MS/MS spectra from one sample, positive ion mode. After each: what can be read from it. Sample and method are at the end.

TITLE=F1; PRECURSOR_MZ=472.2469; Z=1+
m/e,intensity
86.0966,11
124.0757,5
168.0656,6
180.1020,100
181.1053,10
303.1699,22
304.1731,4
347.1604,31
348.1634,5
Ion formula probably C25H34N3O6+. This spectrum alone may not be enough to confirm it. Estimated probability 0.56. It comes off at 193 s.
Annotated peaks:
- m/z 347.1604 C18H23N2O5+
- m/z 303.1699 C17H23N2O3+
- m/z 180.1020 C10H14NO2+
- m/z 168.0656 C8H10NO3+
- m/z 124.0757 C7H10NO+
- m/z 86.0966 C5H12N+
Ranked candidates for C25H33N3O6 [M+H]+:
- O=C(C=Cc1ccc(O)c(O)c1)NCCCCNCCCNC(=O)CCc1ccc(O)c(O)c1: 0.10
- NCCCCN(CCCNC(=O)CCc1ccc(O)c(O)c1)C(=O)C=Cc1ccc(O)c(O)c1 (in silico): 0.03
- none of these: 0.87

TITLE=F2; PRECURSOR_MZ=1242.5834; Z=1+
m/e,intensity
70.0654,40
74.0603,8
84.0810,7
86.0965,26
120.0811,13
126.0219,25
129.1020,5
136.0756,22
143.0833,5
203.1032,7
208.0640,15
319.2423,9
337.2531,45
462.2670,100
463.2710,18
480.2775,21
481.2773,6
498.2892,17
Fragments with one fitting formula: 120.0811 C8H10N+, 86.0965 C5H12N+, 84.0810 C5H10N+, 74.0603 C3H8NO+, 70.0654 C4H8N+. Often a marker: 86.0965 (leucine or isoleucine immonium), 70.0654 (proline immonium); isomers are possible. Formula: undetermined. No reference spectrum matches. It comes off at 190 s.

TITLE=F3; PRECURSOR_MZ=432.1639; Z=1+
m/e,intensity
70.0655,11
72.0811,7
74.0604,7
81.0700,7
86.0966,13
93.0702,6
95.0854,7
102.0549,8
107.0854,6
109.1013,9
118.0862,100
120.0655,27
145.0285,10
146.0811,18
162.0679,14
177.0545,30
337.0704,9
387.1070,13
The ion is C22H26NO8+. A better scan would help confirm this. Estimated probability 0.91. It comes off at 201 s.
Annotated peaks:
- m/z 387.1070 C20H19O8+ (loss of C2H7N)
- m/z 337.0704 C19H13O6+ (loss of C3H13NO2)
- m/z 177.0545 C10H9O3+
- m/z 162.0679 C10H10O2+•
- m/z 145.0285 C9H5O2+
- m/z 109.1013 C8H13+
- m/z 107.0854 C8H11+
- m/z 95.0854 C7H11+
- m/z 93.0702 C7H9+
- m/z 81.0700 C6H9+

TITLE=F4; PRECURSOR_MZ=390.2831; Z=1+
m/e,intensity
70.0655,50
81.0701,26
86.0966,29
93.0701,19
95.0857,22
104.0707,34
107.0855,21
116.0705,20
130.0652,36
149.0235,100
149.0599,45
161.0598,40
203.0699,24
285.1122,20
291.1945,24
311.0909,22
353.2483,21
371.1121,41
Ion formula probably C20H40NO6+. A better scan would help confirm this. Estimated probability 0.66. It comes off at 191 s.
Annotated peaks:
- m/z 291.1945 C18H27O3+ (loss of C2H13NO3)
- m/z 161.0598 C10H9O2+
- m/z 149.0599 C9H9O2+
- m/z 149.0235 C8H5O3+
- m/z 107.0855 C8H11+
- m/z 95.0857 C7H11+
- m/z 93.0701 C7H9+
- m/z 81.0701 C6H9+

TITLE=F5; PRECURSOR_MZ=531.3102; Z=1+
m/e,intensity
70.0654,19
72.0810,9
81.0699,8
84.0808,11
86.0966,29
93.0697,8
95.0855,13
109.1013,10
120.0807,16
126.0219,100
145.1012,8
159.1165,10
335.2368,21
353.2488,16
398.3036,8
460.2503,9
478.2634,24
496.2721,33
Ion formula probably C26H47N2O7S+. Estimated probability 0.67. It comes off at 201 s.
Annotated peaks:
- m/z 496.2721 C26H42NO6S+ (loss of H2O + NH3)
- m/z 478.2634 C26H40NO5S+ (loss of 2 H2O + NH3)
- m/z 460.2503 C26H38NO4S+ (loss of H9NO3)
- m/z 159.1165 C12H15+
- m/z 145.1012 C11H13+
- m/z 126.0219 C2H8NO3S+
- m/z 120.0807 C8H10N+
- m/z 109.1013 C8H13+
- m/z 95.0855 C7H11+
- m/z 93.0697 C7H9+
- m/z 86.0966 C5H12N+
- m/z 84.0808 C5H10N+
- m/z 81.0699 C6H9+
- m/z 72.0810 C4H10N+
- m/z 70.0654 C4H8N+
Ranked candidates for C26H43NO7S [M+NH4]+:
- CC(CCC(=O)NCCS(=O)(=O)O)C1CCC2C3C(=O)C(O)C4CC(O)CCC4(C)C3CCC12C (in silico): 0.14
- none of these: 0.86

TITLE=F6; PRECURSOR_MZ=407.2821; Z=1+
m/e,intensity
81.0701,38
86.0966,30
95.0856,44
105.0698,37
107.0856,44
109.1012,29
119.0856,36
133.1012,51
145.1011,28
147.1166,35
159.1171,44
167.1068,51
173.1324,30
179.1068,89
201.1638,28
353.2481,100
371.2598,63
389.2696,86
Mass differences fit 2 H2O to 371.2598. Fragments with one fitting formula: 173.1324 C13H17+, 159.1171 C12H15+, 147.1166 C11H15+, 145.1011 C11H13+, 133.1012 C10H13+, 119.0856 C9H11+, 109.1012 C8H13+, 107.0856 C8H11+, 105.0698 C8H9+, 95.0856 C7H11+, 86.0966 C5H12N+, 81.0701 C6H9+. Often a marker: 86.0966 (leucine or isoleucine immonium); isomers are possible. Candidate ion formulas, none certain: C23H40N2O2P+, score 0.14. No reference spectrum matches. It comes off at 198 s.

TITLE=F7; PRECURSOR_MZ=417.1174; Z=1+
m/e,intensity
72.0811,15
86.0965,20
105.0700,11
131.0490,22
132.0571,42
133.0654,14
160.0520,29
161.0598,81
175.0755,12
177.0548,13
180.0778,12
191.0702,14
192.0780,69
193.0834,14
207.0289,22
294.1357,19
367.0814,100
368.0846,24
Candidate ion formulas, none certain: C20H19F2N4O2S+, score 0.84. The first would be C20H18F2N4O2S as [M+H]+. Under C20H19F2N4O2S+: fragment formulas: 367.0814 C19H13F2N4S+, 207.0289 C8H9F2O2S+, 191.0702 C9H13F2S+, 177.0548 C8H11F2S+, 175.0755 C11H11O2+, 161.0598 C10H9O2+, 160.0520 C5H7FN3O2+, 132.0571 C4H7FN3O+, 131.0490 C9H7O+, 105.0700 C8H9+, 86.0965 C5H12N+, 72.0811 C4H10N+. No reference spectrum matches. It comes off at 196 s.

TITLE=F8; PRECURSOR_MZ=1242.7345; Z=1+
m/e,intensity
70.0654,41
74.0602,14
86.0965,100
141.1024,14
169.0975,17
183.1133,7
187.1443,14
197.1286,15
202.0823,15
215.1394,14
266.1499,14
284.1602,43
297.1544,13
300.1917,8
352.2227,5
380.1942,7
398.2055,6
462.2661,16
Fragments with one fitting formula: 86.0965 C5H12N+, 74.0602 C3H8NO+, 70.0654 C4H8N+. Often a marker: 86.0965 (leucine or isoleucine immonium), 70.0654 (proline immonium); isomers are possible. Formula: undetermined. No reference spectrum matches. It comes off at 199 s.

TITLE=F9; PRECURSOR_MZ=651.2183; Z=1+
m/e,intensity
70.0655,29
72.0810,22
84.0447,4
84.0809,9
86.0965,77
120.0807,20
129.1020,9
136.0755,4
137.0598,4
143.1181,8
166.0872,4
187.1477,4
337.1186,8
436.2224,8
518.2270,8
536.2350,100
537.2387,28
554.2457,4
Fragments with one fitting formula: 120.0807 C8H10N+, 86.0965 C5H12N+, 84.0809 C5H10N+, 72.0810 C4H10N+, 70.0655 C4H8N+. Often a marker: 120.0807 (phenylalanine immonium), 86.0965 (leucine or isoleucine immonium), 70.0655 (proline immonium); isomers are possible. Formula: undetermined. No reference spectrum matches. It comes off at 200 s.

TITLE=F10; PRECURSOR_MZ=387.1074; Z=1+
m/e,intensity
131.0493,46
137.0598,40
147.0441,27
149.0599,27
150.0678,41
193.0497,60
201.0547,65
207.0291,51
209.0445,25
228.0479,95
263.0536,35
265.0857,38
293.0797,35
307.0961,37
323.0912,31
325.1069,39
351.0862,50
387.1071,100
Mass differences fit 2 H2O to 351.0862, CH2O2 + H2O to 323.0912. Formula: undetermined. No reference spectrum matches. It comes off at 195 s.

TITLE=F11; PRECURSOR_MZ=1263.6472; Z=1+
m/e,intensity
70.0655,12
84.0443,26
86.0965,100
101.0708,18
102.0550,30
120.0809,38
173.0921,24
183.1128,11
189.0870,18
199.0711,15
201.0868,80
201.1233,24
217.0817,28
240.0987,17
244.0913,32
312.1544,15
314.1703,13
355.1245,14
Fragments with one fitting formula: 173.0921 C7H13N2O3+, 120.0809 C8H10N+, 102.0550 C4H8NO2+, 101.0708 C4H9N2O+, 86.0965 C5H12N+, 84.0443 C4H6NO+, 70.0655 C4H8N+. Often a marker: 120.0809 (phenylalanine immonium), 86.0965 (leucine or isoleucine immonium), 84.0443 (glutamate or glutamine fragment); isomers are possible. Formula: undetermined. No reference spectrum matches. It comes off at 198 s.

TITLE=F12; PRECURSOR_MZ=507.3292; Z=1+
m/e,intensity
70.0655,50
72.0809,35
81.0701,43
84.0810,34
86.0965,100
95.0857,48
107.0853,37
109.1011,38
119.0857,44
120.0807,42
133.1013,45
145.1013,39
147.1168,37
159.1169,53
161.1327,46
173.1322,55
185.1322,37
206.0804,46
Fragments with one fitting formula: 173.1322 C13H17+, 161.1327 C12H17+, 159.1169 C12H15+, 147.1168 C11H15+, 145.1013 C11H13+, 133.1013 C10H13+, 120.0807 C8H10N+, 119.0857 C9H11+, 109.1011 C8H13+, 107.0853 C8H11+, 95.0857 C7H11+, 86.0965 C5H12N+, 84.0810 C5H10N+, 81.0701 C6H9+, 72.0809 C4H10N+, 70.0655 C4H8N+. Often a marker: 120.0807 (phenylalanine immonium), 86.0965 (leucine or isoleucine immonium), 84.0810 (lysine or pipecolate immonium); isomers are possible. Candidate ion formulas, none certain: C24H47N2O9+, score 0.10. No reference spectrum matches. It comes off at 198 s.

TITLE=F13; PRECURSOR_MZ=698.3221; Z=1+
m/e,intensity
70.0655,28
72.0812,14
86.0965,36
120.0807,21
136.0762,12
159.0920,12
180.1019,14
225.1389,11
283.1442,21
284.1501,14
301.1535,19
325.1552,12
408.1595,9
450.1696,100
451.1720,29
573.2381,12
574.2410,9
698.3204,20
Likely formula C35H47N5O8S ([M+H]+, ion C35H48N5O8S+). A better scan would help confirm this. Estimated probability 0.78. It comes off at 191 s.
Annotated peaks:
- m/z 698.3204 C35H48N5O8S+ precursor
- m/z 574.2410 C33H36NO8+
- m/z 573.2381 C28H37N4O7S+
- m/z 450.1696 C21H28N3O6S+
- m/z 408.1595 C19H26N3O5S+
- m/z 180.1019 C10H14NO2+
- m/z 159.0920 C10H11N2+
- m/z 136.0762 C8H10NO+
- m/z 120.0807 C8H10N+
- m/z 86.0965 C5H12N+
- m/z 72.0812 C4H10N+
- m/z 70.0655 C4H8N+

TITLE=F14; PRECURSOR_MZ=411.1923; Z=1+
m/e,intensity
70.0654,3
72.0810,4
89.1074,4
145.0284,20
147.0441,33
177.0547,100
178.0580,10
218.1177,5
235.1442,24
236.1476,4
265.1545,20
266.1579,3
[M+H]+ of C23H26N2O5, probably COc1cc(C=CC(=O)NCCCCNC(=O)C=Cc2ccc(O)cc2)ccc1O. Estimated probability 0.72. It comes off at 189 s.
Annotated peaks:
- m/z 265.1545 C14H21N2O3+
- m/z 235.1442 C13H19N2O2+ (piece *NCCCCNC(=O)C=Cc1ccc(O)cc1)
- m/z 218.1177 C13H16NO2+ (piece *CCCCNC(=O)C=Cc1ccc(O)cc1)
- m/z 177.0547 C10H9O3+ feruloyl acylium
- m/z 147.0441 C9H7O2+ coumaroyl acylium
- m/z 145.0284 C9H5O2+
- m/z 72.0810 C4H10N+
Ranked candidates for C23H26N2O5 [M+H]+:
- COc1cc(C=CC(=O)NCCCCNC(=O)C=Cc2ccc(O)cc2)ccc1O: 0.72
- Coumaroyl feruloylputrescine, COc1cc(C=CC(=O)N(CCCCN)C(=O)C=Cc2ccc(O)cc2)ccc1O: 0.04
- none of these: 0.24

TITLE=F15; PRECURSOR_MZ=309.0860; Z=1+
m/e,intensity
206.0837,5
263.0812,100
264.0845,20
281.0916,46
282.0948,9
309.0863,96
[M+H]+ of C17H12N2O4, probably Flazin, O=C(O)c1cc2c([nH]c3ccccc32)c(-c2ccc(CO)o2)n1. Estimated probability 0.75. It comes off at 194 s.
Annotated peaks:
- m/z 309.0863 C17H13N2O4+ precursor
- m/z 281.0916 C16H13N2O3+ (loss of CO)
- m/z 263.0812 C16H11N2O2+ (loss of CH2O2)
Ranked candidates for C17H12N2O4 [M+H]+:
- Flazin, O=C(O)c1cc2c([nH]c3ccccc32)c(-c2ccc(CO)o2)n1: 0.75
- none of these: 0.25

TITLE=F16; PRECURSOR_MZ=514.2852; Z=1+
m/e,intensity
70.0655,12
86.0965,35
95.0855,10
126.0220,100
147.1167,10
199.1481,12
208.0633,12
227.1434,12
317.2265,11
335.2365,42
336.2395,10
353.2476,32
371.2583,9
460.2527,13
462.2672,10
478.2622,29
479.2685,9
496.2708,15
Likely formula C26H43NO7S ([M+H]+, ion C26H44NO7S+). Class: Steroids and steroid derivatives. Estimated probability 0.78. It comes off at 197 s.
Annotated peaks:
- m/z 496.2708 C26H42NO6S+ (loss of H2O)
- m/z 478.2622 C26H40NO5S+ (loss of 2 H2O)
- m/z 460.2527 C26H38NO4S+ (loss of 3 H2O)
- m/z 371.2583 C24H35O3+
- m/z 353.2476 C24H33O2+
- m/z 335.2365 C24H31O+
- m/z 317.2265 C24H29+
- m/z 227.1434 C16H19O+
- m/z 208.0633 C7H14NO4S+
- m/z 199.1481 C15H19+
- m/z 147.1167 C11H15+
- m/z 126.0220 C2H8NO3S+
- m/z 95.0855 C7H11+
- m/z 86.0965 C5H12N+
- m/z 70.0655 C4H8N+
Ranked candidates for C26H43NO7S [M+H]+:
- 7-oxo-taurodeoxycholate, CC(CCC(=O)NCCS(=O)(=O)O)C1CCC2C3C(=O)CC4CC(O)CCC4(C)C3CC(O)C12C: 0.11
- CC(CCC(=O)NCCS(=O)(=O)O)C1CCC2C3C(=O)C(O)C4CC(O)CCC4(C)C3CCC12C (in silico): 0.06
- none of these: 0.83

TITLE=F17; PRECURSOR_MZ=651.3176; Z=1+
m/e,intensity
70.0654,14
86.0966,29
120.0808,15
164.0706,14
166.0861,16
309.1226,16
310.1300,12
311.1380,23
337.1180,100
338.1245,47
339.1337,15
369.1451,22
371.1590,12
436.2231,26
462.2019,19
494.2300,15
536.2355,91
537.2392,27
Fragments with one fitting formula: 120.0808 C8H10N+, 86.0966 C5H12N+, 70.0654 C4H8N+. Often a marker: 120.0808 (phenylalanine immonium), 86.0966 (leucine or isoleucine immonium); isomers are possible. Formula: undetermined. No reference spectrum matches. It comes off at 193 s.

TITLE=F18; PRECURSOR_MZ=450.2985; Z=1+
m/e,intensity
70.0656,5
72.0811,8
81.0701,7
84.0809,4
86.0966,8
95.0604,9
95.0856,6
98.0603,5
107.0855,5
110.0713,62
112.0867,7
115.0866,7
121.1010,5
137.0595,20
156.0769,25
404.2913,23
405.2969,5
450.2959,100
Ion formula probably C24H40N3O5+. Estimated probability 0.58. It comes off at 199 s.
Annotated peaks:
- m/z 450.2959 C24H40N3O5+ precursor
- m/z 404.2913 C23H38N3O3+ (loss of CH2O2)
- m/z 156.0769 C6H10N3O2+
- m/z 137.0595 C8H9O2+
- m/z 121.1010 C9H13+
- m/z 115.0866 C5H11N2O+
- m/z 112.0867 C5H10N3+
- m/z 110.0713 C5H8N3+
- m/z 107.0855 C8H11+
- m/z 98.0603 C5H8NO+
- m/z 95.0856 C7H11+
- m/z 95.0604 C5H7N2+
- m/z 86.0966 C5H12N+
- m/z 84.0809 C5H10N+
- m/z 81.0701 C6H9+
- m/z 72.0811 C4H10N+
- m/z 70.0656 C4H8N+

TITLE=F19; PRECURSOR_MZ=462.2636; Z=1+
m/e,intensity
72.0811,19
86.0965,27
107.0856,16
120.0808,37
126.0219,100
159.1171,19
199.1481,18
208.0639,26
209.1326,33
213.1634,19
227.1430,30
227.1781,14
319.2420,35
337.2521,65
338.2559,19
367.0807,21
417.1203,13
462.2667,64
Fragments with one fitting formula: 159.1171 C12H15+, 120.0808 C8H10N+, 107.0856 C8H11+, 86.0965 C5H12N+, 72.0811 C4H10N+. Often a marker: 120.0808 (phenylalanine immonium), 86.0965 (leucine or isoleucine immonium); isomers are possible. Formula: undetermined. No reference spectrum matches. It comes off at 197 s.

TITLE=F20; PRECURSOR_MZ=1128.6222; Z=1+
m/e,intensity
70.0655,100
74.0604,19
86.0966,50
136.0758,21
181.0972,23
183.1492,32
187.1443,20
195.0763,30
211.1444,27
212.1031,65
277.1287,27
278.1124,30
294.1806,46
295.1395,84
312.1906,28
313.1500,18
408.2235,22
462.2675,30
Fragments with one fitting formula: 86.0966 C5H12N+, 74.0604 C3H8NO+, 70.0655 C4H8N+. Often a marker: 86.0966 (leucine or isoleucine immonium), 70.0655 (proline immonium); isomers are possible. Formula: undetermined. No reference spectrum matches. It comes off at 193 s.

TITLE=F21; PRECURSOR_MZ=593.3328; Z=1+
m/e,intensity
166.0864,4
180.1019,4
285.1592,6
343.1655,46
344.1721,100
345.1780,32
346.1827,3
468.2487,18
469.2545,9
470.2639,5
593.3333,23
Likely formula C33H44N4O6 ([M+H]+, ion C33H45N4O6+). Class: Tetrapyrroles and derivatives. Estimated probability 0.73. It comes off at 192 s.
Annotated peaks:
- m/z 593.3333 C33H45N4O6+ precursor
- m/z 470.2639 C26H36N3O5+
- m/z 468.2487 C26H34N3O5+
- m/z 344.1721 C19H24N2O4+•
- m/z 343.1655 C19H23N2O4+
- m/z 285.1592 C17H21N2O2+
- m/z 166.0864 C9H12NO2+
Ranked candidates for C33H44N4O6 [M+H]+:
- CCC1=C(C)C(Cc2[nH]c(C=C3N=C(CC4NC(=O)C(C)C4CC)C(C)=C3CCC(=O)O)c(CCC(=O)O)c2C)NC1=O (in silico): 0.16
- none of these: 0.84

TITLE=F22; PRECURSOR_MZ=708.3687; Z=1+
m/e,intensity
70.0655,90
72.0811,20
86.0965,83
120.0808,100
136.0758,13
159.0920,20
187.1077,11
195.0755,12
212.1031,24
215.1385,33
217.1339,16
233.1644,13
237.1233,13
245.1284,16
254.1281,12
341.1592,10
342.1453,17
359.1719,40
Fragments with one fitting formula: 159.0920 C10H11N2+, 120.0808 C8H10N+, 86.0965 C5H12N+, 72.0811 C4H10N+, 70.0655 C4H8N+. Often a marker: 159.0920 (tryptophan immonium), 120.0808 (phenylalanine immonium), 86.0965 (leucine or isoleucine immonium); isomers are possible. Formula: undetermined. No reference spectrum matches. It comes off at 200 s.

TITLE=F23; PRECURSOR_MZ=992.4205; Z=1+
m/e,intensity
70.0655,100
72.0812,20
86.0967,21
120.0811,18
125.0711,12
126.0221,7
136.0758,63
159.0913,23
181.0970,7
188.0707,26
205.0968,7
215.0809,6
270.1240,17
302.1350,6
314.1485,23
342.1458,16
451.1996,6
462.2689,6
Likely Legumenin, CC(C)C1NC(=O)C2NC(=O)C(Cc3ccc(O)cc3)NC(=O)C3CCCN3C(=O)C3CC(Oc4ccc(cc4)CC(NC1=O)C(=O)NC(C(C)O)C(=O)NC(C(=O)O)Cc1cn2c2ccccc12)C(=O)N3 or a close isomer (C50H57N9O13, [M+H]+). Estimated probability 0.90. It comes off at 190 s.
Annotated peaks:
- m/z 270.1240 C15H16N3O2+
- m/z 215.0809 C12H11N2O2+
- m/z 205.0968 C11H13N2O2+
- m/z 188.0707 C11H10NO2+
- m/z 181.0970 C9H13N2O2+
- m/z 159.0913 C10H11N2+
- m/z 136.0758 C8H10NO+
- m/z 125.0711 C6H9N2O+
- m/z 120.0811 C8H10N+
- m/z 86.0967 C5H12N+
- m/z 72.0812 C4H10N+
- m/z 70.0655 C4H8N+
Ranked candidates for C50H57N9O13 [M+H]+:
- Legumenin, CC(C)C1NC(=O)C2NC(=O)C(Cc3ccc(O)cc3)NC(=O)C3CCCN3C(=O)C3CC(Oc4ccc(cc4)CC(NC1=O)C(=O)NC(C(C)O)C(=O)NC(C(=O)O)Cc1cn2c2ccccc12)C(=O)N3: 0.39
- none of these: 0.61

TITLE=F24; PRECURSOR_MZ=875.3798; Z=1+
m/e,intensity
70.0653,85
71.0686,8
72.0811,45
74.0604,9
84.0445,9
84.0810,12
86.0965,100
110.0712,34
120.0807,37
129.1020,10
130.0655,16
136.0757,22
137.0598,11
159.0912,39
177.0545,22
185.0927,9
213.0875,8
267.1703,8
Fragments with one fitting formula: 159.0912 C10H11N2+, 130.0655 C9H8N+, 120.0807 C8H10N+, 86.0965 C5H12N+, 84.0810 C5H10N+, 84.0445 C4H6NO+, 74.0604 C3H8NO+, 72.0811 C4H10N+, 70.0653 C4H8N+. Often a marker: 159.0912 (tryptophan immonium), 130.0655 (indole methylene), 120.0807 (phenylalanine immonium); isomers are possible. Formula: undetermined. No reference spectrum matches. It comes off at 201 s.

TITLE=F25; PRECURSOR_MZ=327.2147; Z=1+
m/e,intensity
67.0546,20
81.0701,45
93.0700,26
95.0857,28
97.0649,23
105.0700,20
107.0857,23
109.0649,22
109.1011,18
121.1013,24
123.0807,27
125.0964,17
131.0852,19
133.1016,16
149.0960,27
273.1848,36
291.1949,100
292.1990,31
Mass differences fit 2 H2O to 291.1949. Fragments with one fitting formula: 133.1016 C10H13+, 131.0852 C10H11+, 125.0964 C8H13O+, 123.0807 C8H11O+, 121.1013 C9H13+, 109.1011 C8H13+, 107.0857 C8H11+, 105.0700 C8H9+, 95.0857 C7H11+, 93.0700 C7H9+, 81.0701 C6H9+, 67.0546 C5H7+. Formula: undetermined. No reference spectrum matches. It comes off at 190 s.

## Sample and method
Organism or sample type: Mus musculus
Instrument: Q Exactive
Study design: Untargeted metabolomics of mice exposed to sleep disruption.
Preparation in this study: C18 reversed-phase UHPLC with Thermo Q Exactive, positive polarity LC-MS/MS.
Treatment: sleep disruption (group not specified)
Strain: C57BL/6N
Method: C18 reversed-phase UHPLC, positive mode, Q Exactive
Study: ONR MouseStudy
Tags: Sleep disruption
Accession: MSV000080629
